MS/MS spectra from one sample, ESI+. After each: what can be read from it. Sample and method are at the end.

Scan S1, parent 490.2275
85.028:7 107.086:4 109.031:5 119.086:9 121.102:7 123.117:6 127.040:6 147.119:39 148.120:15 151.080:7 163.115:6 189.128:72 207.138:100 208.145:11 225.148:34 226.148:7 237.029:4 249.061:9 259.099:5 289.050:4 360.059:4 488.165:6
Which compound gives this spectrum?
Best ion formula, uncertain: C22H36NO11+. A better scan would help confirm this. (p = 0.81). Retention 2.2 min.
Peak formulas, by exact mass: 249.061: C9H13O8+; 207.138: C13H19O2+; 189.128: C13H17O+; 127.040: C6H7O3+; 123.117: C9H15+; 121.102: C9H13+; 119.086: C9H11+; 107.086: C8H11+; 85.028: C4H5O2+

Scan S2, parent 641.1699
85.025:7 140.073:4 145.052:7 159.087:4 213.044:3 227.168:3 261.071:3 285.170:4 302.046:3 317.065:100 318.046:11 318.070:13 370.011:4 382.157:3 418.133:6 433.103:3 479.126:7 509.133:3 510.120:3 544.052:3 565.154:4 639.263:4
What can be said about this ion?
Likely formula C28H32O17 ([M+H]+, ion C28H33O17+). Class: Flavonoids. (p = 0.77). Retention 2.3 min.
Peak formulas, by exact mass: 317.065: C16H13O7+

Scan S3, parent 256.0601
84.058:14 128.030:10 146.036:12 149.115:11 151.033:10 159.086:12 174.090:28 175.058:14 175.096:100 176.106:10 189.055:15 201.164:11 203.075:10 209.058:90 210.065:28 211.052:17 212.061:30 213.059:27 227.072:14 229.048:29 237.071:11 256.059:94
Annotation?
Ion formula C9H11ClN5O2+; adduct and structure open. Retention 2.3 min.

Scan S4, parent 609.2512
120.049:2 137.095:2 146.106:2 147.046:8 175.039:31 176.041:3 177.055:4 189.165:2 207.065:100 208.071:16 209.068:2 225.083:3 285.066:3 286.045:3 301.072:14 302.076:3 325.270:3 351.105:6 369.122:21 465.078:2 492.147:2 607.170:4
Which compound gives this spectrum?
Formula candidates: C33H36F3N4O2S+ 0.15. Retention 3.3 min.

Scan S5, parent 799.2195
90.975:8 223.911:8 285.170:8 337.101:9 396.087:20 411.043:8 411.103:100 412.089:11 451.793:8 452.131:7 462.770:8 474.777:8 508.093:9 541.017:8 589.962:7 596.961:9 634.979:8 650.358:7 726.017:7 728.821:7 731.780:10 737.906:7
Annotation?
Ion formula C40H40NaO16+; adduct and structure open. A better scan would help confirm this. (p = 0.91). Retention 6.0 min.
Peak formulas, by exact mass: 411.103: C29H15O3+; 285.170: C15H25O5+

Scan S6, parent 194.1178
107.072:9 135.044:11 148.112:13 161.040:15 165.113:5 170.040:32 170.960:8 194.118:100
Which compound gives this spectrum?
Likely formula C11H15NO2 ([M+H]+, ion C11H16NO2+). Retention 7.1 min.

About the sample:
Source: Citrus sinensis
MS platform: maXis 4G
Study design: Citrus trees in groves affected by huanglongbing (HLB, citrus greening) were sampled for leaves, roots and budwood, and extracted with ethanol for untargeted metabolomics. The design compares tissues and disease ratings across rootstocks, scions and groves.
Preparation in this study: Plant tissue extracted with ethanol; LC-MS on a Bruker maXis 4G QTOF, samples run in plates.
Hlb disease rating: 2
Strain: Valencia
Health: Unclassified
Genotype: rootstock: Swingle
Material: Leaf
Project: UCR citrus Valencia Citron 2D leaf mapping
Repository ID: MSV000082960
